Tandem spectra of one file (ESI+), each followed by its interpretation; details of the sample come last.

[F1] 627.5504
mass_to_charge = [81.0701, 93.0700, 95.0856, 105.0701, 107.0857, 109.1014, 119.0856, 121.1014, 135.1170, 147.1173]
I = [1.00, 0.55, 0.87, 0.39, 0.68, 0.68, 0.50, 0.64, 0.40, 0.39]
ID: Ranked ion formulas (unconfirmed): C45H71O+ (score 0.77, explains 100%). Assuming C45H71O+: fragment formulas: 147.1173 C11H15+, 135.1170 C10H15+, 121.1014 C9H13+, 119.0856 C9H11+, 109.1014 C8H13+, 107.0857 C8H11+, 105.0701 C8H9+, 95.0856 C7H11+, 93.0700 C7H9+, 81.0701 C6H9+. It comes off at 875 s.

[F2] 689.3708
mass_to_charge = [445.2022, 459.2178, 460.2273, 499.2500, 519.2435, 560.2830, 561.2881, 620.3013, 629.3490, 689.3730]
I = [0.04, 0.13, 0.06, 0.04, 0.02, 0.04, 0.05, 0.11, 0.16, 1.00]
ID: Best ion formula, uncertain: C42H49N4O5+. It comes off at 882 s.
Peak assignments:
- 460.2273 C32H30NO2+
- 560.2830 C40H36N2O+•
- 629.3490 C40H45N4O3+ loss of C2H4O2
- 689.3730 C42H49N4O5+ precursor

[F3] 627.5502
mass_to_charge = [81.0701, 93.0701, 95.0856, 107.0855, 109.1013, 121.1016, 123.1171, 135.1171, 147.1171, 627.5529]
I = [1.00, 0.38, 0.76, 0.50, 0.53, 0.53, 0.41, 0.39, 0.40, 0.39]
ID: Ranked ion formulas (unconfirmed): C45H71O+ (score 0.70, explains 96%). Assuming C45H71O+: main product ions: 147.1171 C11H15+, 135.1171 C10H15+, 123.1171 C9H15+, 121.1016 C9H13+, 109.1013 C8H13+, 107.0855 C8H11+, 95.0856 C7H11+, 93.0701 C7H9+, 81.0701 C6H9+. It comes off at 884 s.

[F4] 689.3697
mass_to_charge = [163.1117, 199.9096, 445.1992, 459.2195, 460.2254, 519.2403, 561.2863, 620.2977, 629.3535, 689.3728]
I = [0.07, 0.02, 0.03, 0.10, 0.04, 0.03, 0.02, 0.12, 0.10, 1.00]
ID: Best ion formula, uncertain: C42H49N4O5+. It comes off at 886 s.
Peak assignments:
- 163.1117 C11H15O+
- 519.2403 C32H31N4O3+
- 561.2863 C35H37N4O3+
- 620.2977 C37H40N4O5+•
- 689.3728 C42H49N4O5+ precursor

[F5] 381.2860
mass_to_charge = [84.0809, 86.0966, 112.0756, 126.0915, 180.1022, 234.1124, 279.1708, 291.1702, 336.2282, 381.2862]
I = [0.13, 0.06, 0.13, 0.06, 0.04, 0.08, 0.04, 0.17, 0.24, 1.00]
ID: C20H37N4O3+; most likely C20H36N4O3 as [M+H]+. No structure assigned. A better scan would help confirm this. It comes off at 893 s.
Peak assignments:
- 84.0809 C5H10N+
- 86.0966 C5H12N+
- 112.0756 C6H10NO+
- 126.0915 C7H12NO+
- 180.1022 C10H14NO2+
- 279.1708 C15H23N2O3+
- 336.2282 C18H30N3O3+ loss of C2H7N
- 381.2862 C20H37N4O3+ precursor

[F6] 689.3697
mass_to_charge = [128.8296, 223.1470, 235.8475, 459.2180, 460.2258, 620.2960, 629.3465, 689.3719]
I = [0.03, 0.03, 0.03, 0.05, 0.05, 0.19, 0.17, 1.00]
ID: Ranked ion formulas (unconfirmed): C41H53O9+ (score 0.21, explains 72%). It comes off at 896 s.

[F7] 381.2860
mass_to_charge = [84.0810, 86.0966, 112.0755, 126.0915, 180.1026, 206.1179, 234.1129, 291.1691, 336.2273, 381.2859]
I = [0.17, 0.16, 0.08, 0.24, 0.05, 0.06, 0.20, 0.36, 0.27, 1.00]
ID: Neutral losses: C2H7N to 336.2273. Low-mass fragments fit 126.0915 C7H12NO+, 86.0966 C5H12N+, 84.0810 C5H10N+. Often a marker: 86.0966 (leucine or isoleucine immonium), 84.0810 (lysine or pipecolate immonium); isomers are possible. Ranked ion formulas (unconfirmed): C20H37N4O3+ (score 0.23, explains 66%). It comes off at 911 s.

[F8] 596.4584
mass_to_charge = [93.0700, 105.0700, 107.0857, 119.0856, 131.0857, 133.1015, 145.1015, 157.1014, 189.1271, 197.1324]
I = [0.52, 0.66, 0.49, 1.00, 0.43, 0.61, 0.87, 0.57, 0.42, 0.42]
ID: Low-mass fragments fit 157.1014 C12H13+, 145.1015 C11H13+, 133.1015 C10H13+, 131.0857 C10H11+, 119.0856 C9H11+, 107.0857 C8H11+, 105.0700 C8H9+, 93.0700 C7H9+. Ranked ion formulas (unconfirmed): C38H63NO2P+ (score 0.13, explains 100%). It comes off at 917 s.

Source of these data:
Organism: Solanum lycopersicum
Acquired on: Q Exactive
This injection: time: 24h; extract: methanol-water (1:1); method: Scherzo column, positive ESI, Q Exactive; material: Seedling
Study: Tomato Endophyte Positive Mode
Tags: Tomato, Endophyte
Accession: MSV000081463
